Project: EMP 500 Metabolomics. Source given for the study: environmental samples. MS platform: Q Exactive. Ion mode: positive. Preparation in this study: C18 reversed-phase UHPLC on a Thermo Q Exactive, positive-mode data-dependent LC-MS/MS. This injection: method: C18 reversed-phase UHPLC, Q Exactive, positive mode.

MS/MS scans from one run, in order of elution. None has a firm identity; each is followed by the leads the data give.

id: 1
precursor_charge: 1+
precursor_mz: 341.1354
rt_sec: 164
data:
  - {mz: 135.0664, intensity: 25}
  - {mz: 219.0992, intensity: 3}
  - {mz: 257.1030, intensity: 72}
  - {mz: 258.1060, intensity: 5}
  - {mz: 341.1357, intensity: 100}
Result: Likely formula C16H16N6O3 ([M+H]+, ion C16H17N6O3+).
Ranked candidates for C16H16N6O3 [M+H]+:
  clathridimine, CN1C(=N)NC(=Nc2nc(Cc3ccc4c(c3)OCO4)cn2C)C1=O (25%)
  Cc1noc(CNc2ncc(Cc3ccc4c(c3)OCO4)c(N)n2)n1 (in silico) (5%)
  other (70%)
Peak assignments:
  341.1357 precursor
  257.1030 C13H13N4O2+ (C3H4N2O lost)
  135.0664 C6H7N4+

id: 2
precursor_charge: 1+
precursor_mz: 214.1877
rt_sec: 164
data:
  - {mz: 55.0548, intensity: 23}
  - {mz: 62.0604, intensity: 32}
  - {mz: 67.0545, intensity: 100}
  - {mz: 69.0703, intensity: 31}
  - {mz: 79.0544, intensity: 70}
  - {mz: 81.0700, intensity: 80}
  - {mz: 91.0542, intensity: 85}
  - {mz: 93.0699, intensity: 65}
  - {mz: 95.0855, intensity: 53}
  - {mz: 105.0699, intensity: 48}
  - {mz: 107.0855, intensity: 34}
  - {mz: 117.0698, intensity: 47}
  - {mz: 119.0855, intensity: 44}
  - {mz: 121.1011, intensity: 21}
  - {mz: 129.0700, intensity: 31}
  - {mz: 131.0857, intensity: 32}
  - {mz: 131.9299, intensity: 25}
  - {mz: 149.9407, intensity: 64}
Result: Ion formula probably C13H25O2+. What was isolated is the M+1 isotope of that ion.

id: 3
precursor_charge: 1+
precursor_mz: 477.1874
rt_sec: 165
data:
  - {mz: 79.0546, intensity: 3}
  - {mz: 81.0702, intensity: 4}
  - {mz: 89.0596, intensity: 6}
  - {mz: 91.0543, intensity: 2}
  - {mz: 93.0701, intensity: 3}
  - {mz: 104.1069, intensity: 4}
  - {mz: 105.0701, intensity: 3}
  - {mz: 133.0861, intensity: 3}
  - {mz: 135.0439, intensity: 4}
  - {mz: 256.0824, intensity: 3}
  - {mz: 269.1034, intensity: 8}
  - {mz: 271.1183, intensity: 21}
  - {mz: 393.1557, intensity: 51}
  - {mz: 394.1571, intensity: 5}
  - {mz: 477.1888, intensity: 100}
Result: Fragments with one fitting formula: 133.0861 C6H13O3+, 105.0701 C8H9+, 104.1069 C5H14NO+, 93.0701 C7H9+, 89.0596 C4H9O2+, 81.0702 C6H9+, 79.0546 C6H7+. Formula: undetermined. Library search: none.

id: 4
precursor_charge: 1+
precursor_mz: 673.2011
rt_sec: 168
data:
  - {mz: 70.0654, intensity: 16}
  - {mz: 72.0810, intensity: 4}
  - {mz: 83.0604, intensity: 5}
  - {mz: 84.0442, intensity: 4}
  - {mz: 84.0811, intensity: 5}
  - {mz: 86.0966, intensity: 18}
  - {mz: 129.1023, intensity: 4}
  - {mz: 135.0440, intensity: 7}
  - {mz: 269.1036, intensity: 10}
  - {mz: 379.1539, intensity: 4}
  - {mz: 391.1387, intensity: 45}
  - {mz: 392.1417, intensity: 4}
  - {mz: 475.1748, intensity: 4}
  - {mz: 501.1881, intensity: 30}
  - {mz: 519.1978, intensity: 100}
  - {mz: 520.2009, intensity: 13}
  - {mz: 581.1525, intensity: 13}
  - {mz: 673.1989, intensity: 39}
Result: Fragments with one fitting formula: 86.0966 C5H12N+, 84.0811 C5H10N+, 70.0654 C4H8N+. Possible markers: 86.0966 (leucine or isoleucine immonium), 70.0654 (proline immonium). Ranked ion formulas (unconfirmed): C35H33N2O12+, score 0.14. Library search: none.

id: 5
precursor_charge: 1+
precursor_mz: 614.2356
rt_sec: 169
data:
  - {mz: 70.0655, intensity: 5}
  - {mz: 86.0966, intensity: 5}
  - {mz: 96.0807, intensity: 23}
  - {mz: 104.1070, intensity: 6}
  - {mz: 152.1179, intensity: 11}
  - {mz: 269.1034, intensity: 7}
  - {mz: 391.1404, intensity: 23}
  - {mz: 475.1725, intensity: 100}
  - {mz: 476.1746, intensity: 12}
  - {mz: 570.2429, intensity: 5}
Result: Fragments with one fitting formula: 152.1179 C8H14N3+, 104.1070 C5H14NO+, 96.0807 C6H10N+. Formula: undetermined. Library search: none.

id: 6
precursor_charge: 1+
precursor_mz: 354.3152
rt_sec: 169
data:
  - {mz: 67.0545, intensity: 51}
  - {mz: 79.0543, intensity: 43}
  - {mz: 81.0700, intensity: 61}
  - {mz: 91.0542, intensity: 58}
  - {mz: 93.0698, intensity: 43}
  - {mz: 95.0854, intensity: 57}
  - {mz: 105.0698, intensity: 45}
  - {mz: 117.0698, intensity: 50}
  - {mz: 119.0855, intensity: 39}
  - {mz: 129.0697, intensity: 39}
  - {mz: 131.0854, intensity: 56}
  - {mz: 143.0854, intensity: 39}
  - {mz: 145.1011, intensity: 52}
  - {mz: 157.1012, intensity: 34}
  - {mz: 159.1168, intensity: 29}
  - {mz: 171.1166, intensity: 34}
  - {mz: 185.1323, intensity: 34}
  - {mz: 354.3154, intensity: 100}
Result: Fragments with one fitting formula: 171.1166 C13H15+, 159.1168 C12H15+, 157.1012 C12H13+, 145.1011 C11H13+, 143.0854 C11H11+, 131.0854 C10H11+, 129.0697 C10H9+, 119.0855 C9H11+, 117.0698 C9H9+, 105.0698 C8H9+, 95.0854 C7H11+, 93.0698 C7H9+, 91.0542 C7H7+, 81.0700 C6H9+, 79.0543 C6H7+, 67.0545 C5H7+. Possible markers: 91.0542 (benzyl or tropylium). Formula: undetermined. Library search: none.

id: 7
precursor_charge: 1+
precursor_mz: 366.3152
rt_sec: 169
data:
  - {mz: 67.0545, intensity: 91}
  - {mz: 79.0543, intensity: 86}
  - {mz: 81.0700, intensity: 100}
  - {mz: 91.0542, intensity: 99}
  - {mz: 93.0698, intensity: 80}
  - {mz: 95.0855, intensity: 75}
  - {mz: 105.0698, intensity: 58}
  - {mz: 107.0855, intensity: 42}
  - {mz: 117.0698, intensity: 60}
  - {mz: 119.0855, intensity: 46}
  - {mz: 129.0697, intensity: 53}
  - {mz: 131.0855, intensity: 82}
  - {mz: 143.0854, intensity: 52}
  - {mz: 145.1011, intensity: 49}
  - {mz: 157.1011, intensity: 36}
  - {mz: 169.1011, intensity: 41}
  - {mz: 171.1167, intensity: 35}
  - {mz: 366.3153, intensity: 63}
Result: Ion formula probably C26H40N+. This ion alone may not settle the call.
Peak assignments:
  366.3153 precursor
  171.1167 C13H15+
  169.1011 C13H13+
  157.1011 C12H13+
  145.1011 C11H13+
  143.0854 C11H11+
  131.0855 C10H11+
  129.0697 C10H9+
  119.0855 C9H11+
  117.0698 C9H9+
  107.0855 C8H11+
  105.0698 C8H9+
  95.0855 C7H11+
  93.0698 C7H9+
  91.0542 C7H7+
  81.0700 C6H9+
  79.0543 C6H7+
  67.0545 C5H7+

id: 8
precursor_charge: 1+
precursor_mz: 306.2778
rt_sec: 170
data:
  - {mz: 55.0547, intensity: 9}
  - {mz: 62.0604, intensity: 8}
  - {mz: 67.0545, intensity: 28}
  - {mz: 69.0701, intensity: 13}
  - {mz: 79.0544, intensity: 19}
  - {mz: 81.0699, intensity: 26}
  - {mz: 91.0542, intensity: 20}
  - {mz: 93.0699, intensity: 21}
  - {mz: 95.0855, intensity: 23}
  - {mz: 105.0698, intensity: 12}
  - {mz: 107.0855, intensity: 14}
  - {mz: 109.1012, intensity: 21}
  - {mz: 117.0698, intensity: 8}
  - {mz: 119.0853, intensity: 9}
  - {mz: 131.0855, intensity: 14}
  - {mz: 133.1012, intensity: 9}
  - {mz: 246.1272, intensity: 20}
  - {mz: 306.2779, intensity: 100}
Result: Ion formula probably C20H36NO+.
Peak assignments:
  306.2779 precursor
  133.1012 C10H13+
  131.0855 C10H11+
  119.0853 C9H11+
  117.0698 C9H9+
  109.1012 C8H13+
  107.0855 C8H11+
  105.0698 C8H9+
  95.0855 C7H11+
  93.0699 C7H9+
  91.0542 C7H7+
  81.0699 C6H9+
  79.0544 C6H7+
  69.0701 C5H9+
  67.0545 C5H7+
  62.0604 C2H8NO+
  55.0547 C4H7+

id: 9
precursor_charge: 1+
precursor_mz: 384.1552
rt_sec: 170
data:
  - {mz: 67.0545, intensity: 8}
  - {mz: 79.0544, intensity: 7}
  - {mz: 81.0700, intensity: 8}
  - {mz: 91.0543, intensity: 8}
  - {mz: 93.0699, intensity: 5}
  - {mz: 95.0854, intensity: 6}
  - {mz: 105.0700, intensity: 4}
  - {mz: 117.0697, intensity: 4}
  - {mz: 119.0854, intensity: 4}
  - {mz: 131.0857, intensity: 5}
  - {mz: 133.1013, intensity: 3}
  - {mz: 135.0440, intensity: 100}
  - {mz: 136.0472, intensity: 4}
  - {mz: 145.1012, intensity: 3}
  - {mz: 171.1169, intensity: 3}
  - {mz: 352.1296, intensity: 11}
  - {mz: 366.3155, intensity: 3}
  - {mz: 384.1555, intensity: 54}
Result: Losses from the precursor: CH4O to 352.1296. Ranked ion formulas (unconfirmed): C20H22N3O5+, score 0.56. Top candidate: [M+H]+ of C20H21N3O5. If C20H22N3O5+: fragments: 352.1296 C19H18N3O4+, 135.0440 C8H7O2+, 131.0857 C10H11+, 105.0700 C8H9+, 95.0854 C7H11+, 93.0699 C7H9+, 91.0543 C7H7+, 81.0700 C6H9+, 79.0544 C6H7+, 67.0545 C5H7+. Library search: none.

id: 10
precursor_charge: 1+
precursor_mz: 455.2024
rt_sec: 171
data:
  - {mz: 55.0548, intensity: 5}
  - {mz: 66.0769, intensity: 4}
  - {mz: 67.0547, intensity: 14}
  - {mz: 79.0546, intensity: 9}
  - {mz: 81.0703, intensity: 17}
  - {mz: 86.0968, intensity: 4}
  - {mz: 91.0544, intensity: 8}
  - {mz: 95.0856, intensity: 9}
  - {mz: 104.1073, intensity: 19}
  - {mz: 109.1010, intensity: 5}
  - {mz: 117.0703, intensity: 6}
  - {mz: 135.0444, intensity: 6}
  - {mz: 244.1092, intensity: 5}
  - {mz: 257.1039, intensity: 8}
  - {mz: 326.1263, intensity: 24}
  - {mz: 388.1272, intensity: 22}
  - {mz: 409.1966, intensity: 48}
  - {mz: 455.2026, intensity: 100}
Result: Ion formula probably C24H32NaO7+.
Peak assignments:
  455.2026 precursor
  409.1966 C23H30NaO5+ (CH2O2 lost)
  244.1092 C15H16O3+•
  135.0444 C8H7O2+
  117.0703 C9H9+
  109.1010 C8H13+
  95.0856 C7H11+
  91.0544 C7H7+
  81.0703 C6H9+
  79.0546 C6H7+
  67.0547 C5H7+
  55.0548 C4H7+

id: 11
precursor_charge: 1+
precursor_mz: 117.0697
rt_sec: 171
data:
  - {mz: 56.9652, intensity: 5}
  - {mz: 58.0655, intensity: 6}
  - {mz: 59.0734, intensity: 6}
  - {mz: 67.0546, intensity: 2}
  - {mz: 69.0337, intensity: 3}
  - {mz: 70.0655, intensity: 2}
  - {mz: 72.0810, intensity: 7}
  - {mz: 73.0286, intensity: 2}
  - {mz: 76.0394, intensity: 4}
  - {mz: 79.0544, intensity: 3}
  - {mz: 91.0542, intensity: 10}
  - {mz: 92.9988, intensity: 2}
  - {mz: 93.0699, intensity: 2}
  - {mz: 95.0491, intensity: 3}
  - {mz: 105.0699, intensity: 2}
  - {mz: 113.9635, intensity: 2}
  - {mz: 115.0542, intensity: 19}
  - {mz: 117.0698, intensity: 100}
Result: Fragments with one fitting formula: 115.0542 C9H7+, 91.0542 C7H7+, 67.0546 C5H7+. Possible markers: 91.0542 (benzyl or tropylium). Formula: undetermined. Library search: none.

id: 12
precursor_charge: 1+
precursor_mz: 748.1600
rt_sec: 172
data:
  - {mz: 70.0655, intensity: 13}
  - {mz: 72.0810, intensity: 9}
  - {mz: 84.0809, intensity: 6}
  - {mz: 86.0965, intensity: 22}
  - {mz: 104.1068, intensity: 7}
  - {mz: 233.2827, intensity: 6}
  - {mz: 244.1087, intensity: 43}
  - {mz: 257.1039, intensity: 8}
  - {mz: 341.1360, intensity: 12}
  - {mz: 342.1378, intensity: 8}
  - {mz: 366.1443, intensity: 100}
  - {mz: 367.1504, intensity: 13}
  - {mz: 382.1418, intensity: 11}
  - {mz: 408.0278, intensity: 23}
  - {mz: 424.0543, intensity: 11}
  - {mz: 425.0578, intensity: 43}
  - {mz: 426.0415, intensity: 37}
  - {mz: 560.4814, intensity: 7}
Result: Losses from the precursor: C12H20O10 to 424.0543. Fragments with one fitting formula: 104.1068 C5H14NO+, 86.0965 C5H12N+, 84.0809 C5H10N+, 72.0810 C4H10N+, 70.0655 C4H8N+. Possible markers: 86.0965 (leucine or isoleucine immonium). Formula: undetermined. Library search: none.

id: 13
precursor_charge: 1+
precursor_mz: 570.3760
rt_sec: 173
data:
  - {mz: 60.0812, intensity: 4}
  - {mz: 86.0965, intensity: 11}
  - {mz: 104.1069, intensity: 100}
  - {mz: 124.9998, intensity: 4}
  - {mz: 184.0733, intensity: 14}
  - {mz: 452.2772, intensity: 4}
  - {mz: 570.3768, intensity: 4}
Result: Ranked ion formulas (unconfirmed): C27H57NO9P+, score 0.58; C32H53NNaO6+, score 0.11. Top candidate: [M+H]+ of C27H56NO9P. If C27H57NO9P+: peaks explained: 452.2772 C21H43NO7P+, 184.0733 C5H15NO4P+, 104.1069 C5H14NO+, 86.0965 C5H12N+. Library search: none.

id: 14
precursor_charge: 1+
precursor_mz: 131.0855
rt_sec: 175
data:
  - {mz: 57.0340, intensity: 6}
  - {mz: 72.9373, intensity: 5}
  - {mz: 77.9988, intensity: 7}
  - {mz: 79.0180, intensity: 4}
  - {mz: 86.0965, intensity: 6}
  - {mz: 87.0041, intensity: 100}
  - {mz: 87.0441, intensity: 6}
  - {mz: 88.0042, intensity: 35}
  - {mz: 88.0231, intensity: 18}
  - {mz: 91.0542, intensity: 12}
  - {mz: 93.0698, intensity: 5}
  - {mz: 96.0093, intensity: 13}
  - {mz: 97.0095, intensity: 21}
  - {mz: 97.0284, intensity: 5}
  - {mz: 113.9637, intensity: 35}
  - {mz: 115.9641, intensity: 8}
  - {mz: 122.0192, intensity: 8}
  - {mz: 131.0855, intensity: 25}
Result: Ion formula probably C10H11+. May be an in-source fragment. Some main peaks are unassigned, so the spectrum may be mixed.

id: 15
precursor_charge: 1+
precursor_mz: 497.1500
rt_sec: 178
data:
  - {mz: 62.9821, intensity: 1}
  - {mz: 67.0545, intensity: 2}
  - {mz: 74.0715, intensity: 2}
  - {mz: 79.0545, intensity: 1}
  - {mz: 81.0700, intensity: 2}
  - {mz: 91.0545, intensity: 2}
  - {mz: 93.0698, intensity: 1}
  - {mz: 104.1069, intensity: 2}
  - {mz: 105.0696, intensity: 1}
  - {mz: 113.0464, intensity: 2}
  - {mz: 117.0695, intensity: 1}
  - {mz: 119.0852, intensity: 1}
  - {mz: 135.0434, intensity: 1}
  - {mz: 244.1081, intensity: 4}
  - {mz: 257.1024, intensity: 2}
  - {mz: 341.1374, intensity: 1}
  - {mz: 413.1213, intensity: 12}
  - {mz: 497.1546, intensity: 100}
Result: Fragments with one fitting formula: 119.0852 C9H11+, 117.0695 C9H9+, 105.0696 C8H9+, 104.1069 C5H14NO+, 93.0698 C7H9+, 91.0545 C7H7+, 81.0700 C6H9+, 79.0545 C6H7+, 74.0715 C2H8N3+, 67.0545 C5H7+. Possible markers: 91.0545 (benzyl or tropylium). Ranked ion formulas (unconfirmed): C20H25N4O11+, score 0.09. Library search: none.
